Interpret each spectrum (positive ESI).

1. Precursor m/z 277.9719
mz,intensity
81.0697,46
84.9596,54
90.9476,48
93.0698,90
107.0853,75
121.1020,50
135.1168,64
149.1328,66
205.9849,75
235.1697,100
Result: Likely inorganic or metal-containing ion. This scan alone may not settle the call. Retention time: 12.1 min. CE 32.

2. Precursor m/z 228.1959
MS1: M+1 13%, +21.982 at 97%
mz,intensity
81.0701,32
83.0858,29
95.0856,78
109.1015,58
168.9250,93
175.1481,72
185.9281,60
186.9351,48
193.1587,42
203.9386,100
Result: The ion is C13H26NO2+. Retention time: 12.1 min. CE 32.
Assigned peaks: 193.1587 = C13H21O+ (H2O + NH3 lost); 175.1481 = C13H19+ (2 H2O + NH3 lost); 109.1015 = C8H13+; 95.0856 = C7H11+; 83.0858 = C6H11+; 81.0701 = C6H9+

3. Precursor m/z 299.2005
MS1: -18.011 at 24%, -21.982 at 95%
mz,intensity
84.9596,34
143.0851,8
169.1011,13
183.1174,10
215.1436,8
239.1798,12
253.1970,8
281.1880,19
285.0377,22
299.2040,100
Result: Precursor loses C2H4O2 to 239.1798. Low-mass fragments fit 169.1011 C13H13+, 143.0851 C11H11+. Formula: undetermined. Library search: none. Retention time: 12.1 min. CE 32.

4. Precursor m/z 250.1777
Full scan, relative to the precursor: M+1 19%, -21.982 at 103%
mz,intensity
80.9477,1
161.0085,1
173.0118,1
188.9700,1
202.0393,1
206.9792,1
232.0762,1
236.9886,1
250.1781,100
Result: The ion is C13H25NNaO2+. Another ion of the same compound would help confirm this. Retention time: 12.1 min. CE 32.

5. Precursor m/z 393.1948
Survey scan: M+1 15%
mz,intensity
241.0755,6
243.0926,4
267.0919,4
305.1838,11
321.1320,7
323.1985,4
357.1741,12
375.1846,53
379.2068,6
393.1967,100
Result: Precursor loses H2O to 375.1846, 2 H2O to 357.1741. Formula: undetermined. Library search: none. Retention time: 12.1 min. CE 32.

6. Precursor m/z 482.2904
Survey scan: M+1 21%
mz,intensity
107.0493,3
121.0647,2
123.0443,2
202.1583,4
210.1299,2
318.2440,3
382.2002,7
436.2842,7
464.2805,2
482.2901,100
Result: The ion is C29H40NO5+. Retention time: 12.1 min. CE 32.
Assigned peaks: 482.2901 = C29H40NO5+ precursor; 464.2805 = C29H38NO4+ (H2O lost); 436.2842 = C28H38NO3+ (CH2O2 lost); 318.2440 = C20H32NO2+; 202.1583 = C14H20N+; 123.0443 = C7H7O2+; 121.0647 = C8H9O+; 107.0493 = C7H7O+

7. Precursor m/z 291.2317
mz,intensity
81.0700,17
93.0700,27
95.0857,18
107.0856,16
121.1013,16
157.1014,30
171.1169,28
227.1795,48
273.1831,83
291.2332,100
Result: The ion is C19H31O2+. The spectrum may be mixed. Retention time: 12.1 min. CE 32.
Assigned peaks: 291.2332 = C19H31O2+ precursor; 227.1795 = C17H23+ (C2H8O2 lost); 157.1014 = C12H13+; 121.1013 = C9H13+; 107.0856 = C8H11+; 95.0857 = C7H11+; 93.0700 = C7H9+; 81.0700 = C6H9+

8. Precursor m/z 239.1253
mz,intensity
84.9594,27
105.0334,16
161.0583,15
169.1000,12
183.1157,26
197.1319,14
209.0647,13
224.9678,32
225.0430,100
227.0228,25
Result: Likely siloxane background ion. This scan alone may not settle the call. The spectrum may be mixed. Retention time: 12.1 min. CE 32.

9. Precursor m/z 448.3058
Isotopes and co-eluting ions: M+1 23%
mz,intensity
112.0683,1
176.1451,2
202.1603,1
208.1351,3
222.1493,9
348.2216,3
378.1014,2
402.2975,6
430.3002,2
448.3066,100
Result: The ion is C26H42NO5+. This scan alone may not settle the call. Retention time: 12.1 min. CE 32.

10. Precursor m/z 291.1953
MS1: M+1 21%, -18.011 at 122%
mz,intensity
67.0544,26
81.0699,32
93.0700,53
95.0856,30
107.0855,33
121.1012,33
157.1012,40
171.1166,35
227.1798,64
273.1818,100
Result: Ion C18H27O3+, likely [M+H]+ of C18H26O3; structure open. Retention time: 12.1 min. CE 32.
Assigned peaks: 227.1798 = C17H23+ (CH2O2 + H2O lost); 171.1166 = C13H15+; 157.1012 = C12H13+; 121.1012 = C9H13+; 107.0855 = C8H11+; 95.0856 = C7H11+; 93.0700 = C7H9+; 81.0699 = C6H9+; 67.0544 = C5H7+

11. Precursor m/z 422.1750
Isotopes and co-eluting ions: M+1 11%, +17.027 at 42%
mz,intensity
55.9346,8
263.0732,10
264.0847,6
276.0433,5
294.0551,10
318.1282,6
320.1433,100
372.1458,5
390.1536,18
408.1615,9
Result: Probably not a sample metabolite as such: iron adduct ion, FeC16H35N4O3Cl+. Retention time: 12.1 min. CE 32.

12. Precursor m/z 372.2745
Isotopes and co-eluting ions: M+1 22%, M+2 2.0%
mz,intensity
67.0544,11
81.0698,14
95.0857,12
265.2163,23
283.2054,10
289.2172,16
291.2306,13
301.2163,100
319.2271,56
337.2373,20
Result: Ion C20H38NO5+, likely [M+NH4]+ of C20H34O5; structure open. Class: Fatty Acyls. Retention time: 12.1 min. CE 32.
Structure candidates for C20H34O5 [M+NH4]+, most likely first: 0.30 alprostadil, CCCCCC(O)C=CC1C(O)CC(=O)C1CCCCCCC(=O)O; 0.06 CCCCCC1C(=O)CC(O)C1C=CC(O)CCCCCCC(=O)O; 0.05 Prostaglandin H1, CCCCCC(O)C=CC1C2CC(OO2)C1CCCCCCC(=O)O; 0.05 CCCCCC(O)C=CC1CC(O)C(=O)C1CCCCCCC(=O)O; 0.54 something else
Assigned peaks: 337.2373 = C20H33O4+ (H2O + NH3 lost); 319.2271 = C20H31O3+ (2 H2O + NH3 lost); 301.2163 = C20H29O2+ (H9NO3 lost); 289.2172 = C19H29O2+ (CH9NO3 lost); 283.2054 = C20H27O+ (H11NO4 lost); 265.2163 = C17H29O2+; 95.0857 = C7H11+; 81.0698 = C6H9+; 67.0544 = C5H7+

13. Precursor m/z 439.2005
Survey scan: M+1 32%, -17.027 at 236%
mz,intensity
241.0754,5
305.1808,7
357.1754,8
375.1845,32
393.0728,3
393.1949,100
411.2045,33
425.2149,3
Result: Precursor loses CH2O2 to 393.1949, CH2O2 + H2O to 375.1845. Formula: undetermined. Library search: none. Retention time: 12.1 min. CE 32.

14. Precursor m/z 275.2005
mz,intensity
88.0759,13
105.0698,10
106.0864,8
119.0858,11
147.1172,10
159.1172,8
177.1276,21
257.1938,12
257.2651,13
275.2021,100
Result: Low-mass fragments fit 159.1172 C12H15+, 147.1172 C11H15+, 119.0858 C9H11+, 105.0698 C8H9+. Formula: undetermined. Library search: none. The spectrum may be mixed. Retention time: 12.1 min. CE 32.

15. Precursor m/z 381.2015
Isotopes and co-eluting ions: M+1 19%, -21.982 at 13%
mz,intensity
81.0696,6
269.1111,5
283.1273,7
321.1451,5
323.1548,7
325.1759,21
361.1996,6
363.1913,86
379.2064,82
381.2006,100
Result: Precursor loses H2O to 363.1913. Low-mass fragments fit 81.0696 C6H9+. Formula: undetermined. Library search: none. Retention time: 12.1 min. CE 32.

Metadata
Mass spectrometer: Thermo Q Exactive HF-X Orbitrap
Run type: pooled QC
Sample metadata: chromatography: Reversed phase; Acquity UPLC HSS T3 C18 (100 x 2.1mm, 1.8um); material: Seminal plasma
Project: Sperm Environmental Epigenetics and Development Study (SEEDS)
